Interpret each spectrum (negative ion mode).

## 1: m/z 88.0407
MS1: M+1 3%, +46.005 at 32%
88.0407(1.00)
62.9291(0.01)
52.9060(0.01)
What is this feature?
Tentative composition C3H6NO2-. This scan alone may not settle the call. Retention 384 s. Energy setting: 40.

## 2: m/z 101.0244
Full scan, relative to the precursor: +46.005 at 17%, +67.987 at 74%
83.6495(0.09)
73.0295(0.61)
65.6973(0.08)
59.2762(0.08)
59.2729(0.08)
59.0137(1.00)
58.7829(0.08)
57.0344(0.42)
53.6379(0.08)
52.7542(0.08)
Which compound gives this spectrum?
Composition C4H5O3-; not identified further. Confidence 1.00. Retention 387 s. Energy setting: 40.
Assigned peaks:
57.0344 C3H5O- (CO2 lost)
59.0137 C2H3O2- (C2H2O lost)
73.0295 C3H5O2- (CO lost)

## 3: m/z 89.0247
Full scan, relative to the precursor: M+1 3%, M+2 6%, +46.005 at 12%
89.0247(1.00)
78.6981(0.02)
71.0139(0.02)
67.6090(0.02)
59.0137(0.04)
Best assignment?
[M-H]- of C3H6O3; a weak lead is Glyceraldehyde, O=CC(O)CO or something close to it. Confidence 0.53. Retention 391 s. Energy setting: 40.
Ranked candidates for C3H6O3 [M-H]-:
Lactic acid, CC(O)C(=O)O: 30%
Glyceraldehyde, O=CC(O)CO: 23%
not listed: 47%
Assigned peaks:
59.0137 C2H3O2- (CH2O lost)
71.0139 C3H3O2- (H2O lost)
89.0247 precursor

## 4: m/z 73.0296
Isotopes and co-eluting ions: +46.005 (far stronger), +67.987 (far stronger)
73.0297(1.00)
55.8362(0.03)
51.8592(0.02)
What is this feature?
Tentative composition C3H5O2-. This scan alone may not settle the call. Retention 391 s. Energy setting: 40.

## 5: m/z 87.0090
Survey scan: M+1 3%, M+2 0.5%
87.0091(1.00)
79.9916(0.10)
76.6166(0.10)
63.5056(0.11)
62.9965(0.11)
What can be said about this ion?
Tentative composition C3H3O3-. This scan alone may not settle the call. Retention 396 s. Energy setting: 40.

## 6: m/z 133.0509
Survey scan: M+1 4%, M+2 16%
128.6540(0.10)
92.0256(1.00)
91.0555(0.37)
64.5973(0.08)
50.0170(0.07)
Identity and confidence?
Tentative composition C5H9O4-. Some main peaks are unassigned, so the spectrum may be mixed. Retention 397 s. Energy setting: 40.

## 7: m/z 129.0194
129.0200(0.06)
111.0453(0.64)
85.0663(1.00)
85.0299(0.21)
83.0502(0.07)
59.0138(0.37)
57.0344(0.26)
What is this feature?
C5H5O4-; most likely C5H6O4 as [M-H]-. No structure assigned. The spectrum may be mixed. Retention 397 s. Energy setting: 40.

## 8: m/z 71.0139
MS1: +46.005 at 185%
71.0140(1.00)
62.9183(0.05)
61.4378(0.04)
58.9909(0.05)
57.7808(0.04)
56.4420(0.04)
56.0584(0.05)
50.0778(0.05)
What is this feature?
Composition C3H3O2-; not identified further. Retention 399 s. Energy setting: 40.

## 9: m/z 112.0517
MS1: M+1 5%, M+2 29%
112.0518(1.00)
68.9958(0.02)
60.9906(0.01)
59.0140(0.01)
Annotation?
Tentative composition C4H6N3O-. Retention 401 s. Energy setting: 40.

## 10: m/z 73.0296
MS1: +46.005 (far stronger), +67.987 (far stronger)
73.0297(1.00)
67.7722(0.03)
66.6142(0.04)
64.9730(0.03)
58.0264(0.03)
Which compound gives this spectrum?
Tentative composition C3H5O2-. This scan alone may not settle the call. Retention 403 s. Energy setting: 40.

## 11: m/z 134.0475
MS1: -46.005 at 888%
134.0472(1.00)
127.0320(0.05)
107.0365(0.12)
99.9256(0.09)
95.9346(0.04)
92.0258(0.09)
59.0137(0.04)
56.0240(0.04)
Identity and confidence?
Tentative composition C5H4N5-. This scan alone may not settle the call. Retention 404 s. Energy setting: 40.

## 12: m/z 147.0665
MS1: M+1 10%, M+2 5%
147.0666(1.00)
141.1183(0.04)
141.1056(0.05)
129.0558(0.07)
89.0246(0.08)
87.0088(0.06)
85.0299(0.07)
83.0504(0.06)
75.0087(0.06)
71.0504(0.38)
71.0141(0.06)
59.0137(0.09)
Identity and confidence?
Tentatively Mevalonate, CC(O)(CCO)CC(=O)O (C6H12O4, [M-H]-). Confidence 0.64. Retention 406 s. Energy setting: 40.
Ranked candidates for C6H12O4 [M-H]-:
Mevalonate, CC(O)(CCO)CC(=O)O: 64%
not listed: 36%
Assigned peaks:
59.0137 C2H3O2- (C4H8O2 lost)
71.0141 C3H3O2- (C3H8O2 lost)
71.0504 C4H7O- (C2H4O3 lost)
75.0087 C2H3O3- (C4H8O lost)
83.0504 C5H7O- (CH2O2 + H2O lost)
85.0299 C4H5O2- (C2H6O2 lost)
87.0088 C3H3O3- (C3H8O lost)
89.0246 C3H5O3- (C3H6O lost)
129.0558 C6H9O3- (H2O lost)
147.0666 precursor

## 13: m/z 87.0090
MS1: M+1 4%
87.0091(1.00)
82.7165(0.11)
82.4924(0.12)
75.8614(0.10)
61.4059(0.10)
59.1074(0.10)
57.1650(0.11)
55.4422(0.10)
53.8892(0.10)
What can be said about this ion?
Tentative composition C3H3O3-. This scan alone may not settle the call. Retention 408 s. Energy setting: 40.

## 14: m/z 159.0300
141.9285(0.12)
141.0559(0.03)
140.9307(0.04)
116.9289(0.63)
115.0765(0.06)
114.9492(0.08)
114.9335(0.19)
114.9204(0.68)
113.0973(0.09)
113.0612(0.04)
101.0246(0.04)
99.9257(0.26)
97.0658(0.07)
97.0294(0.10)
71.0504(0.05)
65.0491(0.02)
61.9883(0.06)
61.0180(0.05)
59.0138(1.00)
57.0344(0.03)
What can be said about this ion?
Composition C6H7O5-; not identified further. Some main peaks are unassigned, so the spectrum may be mixed. The spectrum may be mixed. Retention 411 s. Energy setting: 40.

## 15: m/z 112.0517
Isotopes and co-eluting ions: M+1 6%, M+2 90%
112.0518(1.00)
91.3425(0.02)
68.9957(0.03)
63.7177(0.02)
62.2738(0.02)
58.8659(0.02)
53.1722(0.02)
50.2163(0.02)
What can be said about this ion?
Tentative composition C4H6N3O-. This scan alone may not settle the call. Retention 413 s. Energy setting: 40.

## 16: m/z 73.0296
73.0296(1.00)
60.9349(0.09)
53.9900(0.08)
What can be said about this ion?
Tentative composition C3H5O2-. This scan alone may not settle the call. The spectrum may be mixed. Retention 415 s. Energy setting: 40.

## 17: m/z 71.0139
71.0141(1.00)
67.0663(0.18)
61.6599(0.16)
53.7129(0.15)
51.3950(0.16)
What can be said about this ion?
Composition C3H3O2-; not identified further. This scan alone may not settle the call. The spectrum may be mixed. Retention 416 s. Energy setting: 40.

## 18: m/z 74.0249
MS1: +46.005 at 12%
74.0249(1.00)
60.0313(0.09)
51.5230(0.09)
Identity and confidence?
Composition C2H4NO2-; not identified further. This scan alone may not settle the call. Retention 418 s. Energy setting: 40.

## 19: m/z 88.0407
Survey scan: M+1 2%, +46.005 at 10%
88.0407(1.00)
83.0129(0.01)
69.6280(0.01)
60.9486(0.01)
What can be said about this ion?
Tentative composition C3H6NO2-. This scan alone may not settle the call. Retention 420 s. Energy setting: 40.

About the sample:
Organism or sample type: Mus musculus
Acquired on: Thermo Q Exactive Plus Orbitrap
Preparation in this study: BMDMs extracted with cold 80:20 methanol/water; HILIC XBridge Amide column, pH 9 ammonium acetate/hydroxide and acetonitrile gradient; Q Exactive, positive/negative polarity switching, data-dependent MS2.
Sample: material: bone marrow-derived macrophages; genotype: ApoE knockout; treatment: untreated; chromatography: HILIC; XBridge Amide (100 x 4.6mm, 3.5um)
Study: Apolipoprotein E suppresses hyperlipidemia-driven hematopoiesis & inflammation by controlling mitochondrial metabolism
